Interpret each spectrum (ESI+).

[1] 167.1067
**30-100%** 79.0543 [C6H7+ loss of C4H8O2],83.0492 [C5H7O+ loss of C5H8O],93.0700 [C7H9+ loss of C3H6O2],107.0856 [C8H11+ loss of C2H4O2],149.0234,167.1067 [C10H15O2+ precursor]
**10-30%** 55.0546 [C4H7+ loss of C6H8O2],57.0338 [C3H5O+ loss of C7H10O],67.0544 [C5H7+ loss of C5H8O2],69.0700 [C5H9+ loss of C5H6O2],81.0700 [C6H9+ loss of C4H6O2],91.0543 [C7H7+ loss of C3H8O2],95.0493 [C6H7O+ loss of C4H8O],95.0855 [C7H11+ loss of C3H4O2],97.0286 [C5H5O2+ loss of C5H10],97.0649 [C6H9O+ loss of C4H6O],107.0492 [C7H7O+ loss of C3H8O],111.0440 [C6H7O2+ loss of C4H8],121.0648 [C8H9O+ loss of C2H6O],121.1012 [C9H13+ loss of CH2O2],149.0962 [C10H13O+ loss of H2O],149.1327
Composition C10H15O2+; not identified further. Elutes at 0.1 min.

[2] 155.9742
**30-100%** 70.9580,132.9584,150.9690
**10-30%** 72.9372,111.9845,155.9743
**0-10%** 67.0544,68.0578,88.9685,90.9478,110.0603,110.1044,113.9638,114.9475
Likely inorganic or metal-containing ion. Elutes at 0.2 min.

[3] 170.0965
**30-100%** 170.0965 [C12H12N+ precursor]
**10-30%** 92.0495 [C6H6N+ loss of C6H6],93.0573 [C6H7N+•]
**0-10%** 55.9347,56.9425,56.9650,65.0387 [C5H5+ loss of C7H7N],67.0543,68.0576,72.9371,81.0698 [C6H9+ loss of C6H3N],82.0731,84.9596,96.0888,113.9638,122.9690,128.9508,131.9740,153.0700 [C12H9+ loss of NH3],155.0852
Composition C12H12N+; not identified further. A better scan would help confirm this. Elutes at 0.1 min.

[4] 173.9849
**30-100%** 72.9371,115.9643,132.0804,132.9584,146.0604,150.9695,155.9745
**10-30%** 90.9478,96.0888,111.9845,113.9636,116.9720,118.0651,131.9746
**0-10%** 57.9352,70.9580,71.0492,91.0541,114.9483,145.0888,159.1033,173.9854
Likely inorganic or metal-containing ion. Elutes at 0.2 min.

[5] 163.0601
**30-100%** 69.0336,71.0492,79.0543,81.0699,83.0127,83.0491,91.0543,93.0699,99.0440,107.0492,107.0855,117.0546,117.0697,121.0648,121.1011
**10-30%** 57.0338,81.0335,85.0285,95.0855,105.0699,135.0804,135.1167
Composition C6H11O5+; not identified further. Elutes at 0.1 min.

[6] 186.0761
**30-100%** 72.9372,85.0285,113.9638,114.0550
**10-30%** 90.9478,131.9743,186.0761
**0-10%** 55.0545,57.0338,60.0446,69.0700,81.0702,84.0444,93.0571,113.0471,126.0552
Composition C8H12NO4+; not identified further. Some main peaks are unassigned, so the spectrum may be mixed. Elutes at 0.1 min.

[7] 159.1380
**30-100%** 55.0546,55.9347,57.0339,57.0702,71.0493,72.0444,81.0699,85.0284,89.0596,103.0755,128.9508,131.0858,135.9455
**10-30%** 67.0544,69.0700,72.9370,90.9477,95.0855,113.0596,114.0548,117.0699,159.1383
Likely formula C9H18O2 ([M+H]+, ion C9H19O2+). Elutes at 0.1 min.

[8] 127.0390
**30-100%** 127.0391 [C6H7O3+ precursor]
**10-30%** 67.0544,81.0700
**0-10%** 53.0390 [C4H5+ loss of C2H2O3],55.0183 [C3H3O+ loss of C3H4O2],55.0546 [C4H7+ loss of C2O3],57.0339 [C3H5O+ loss of C3H2O2],57.0702,59.0495,67.9350,69.0337 [C4H5O+ loss of C2H2O2],71.0128 [C3H3O2+ loss of C3H4O],71.0493 [C4H7O+ loss of C2O2],79.0543,81.0336 [C5H5O+ loss of CH2O2],83.0489 [C5H7O+ loss of CO2],85.0284 [C4H5O2+ loss of C2H2O],85.0648,99.0442 [C5H7O2+ loss of CO],109.0286 [C6H5O2+ loss of H2O],109.0648,109.1014
Composition C6H7O3+; not identified further. Elutes at 0.2 min.

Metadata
Organism or sample type: Mus musculus
Mass spectrometer: Q Exactive
Preparation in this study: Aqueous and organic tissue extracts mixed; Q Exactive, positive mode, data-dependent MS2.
Method: Q Exactive, positive mode, ddMS2
Material: oesophagus tissue
Extract: aqueous and organic extracts mixed
Project: Mice GIMap Oesophagus Positive
Repository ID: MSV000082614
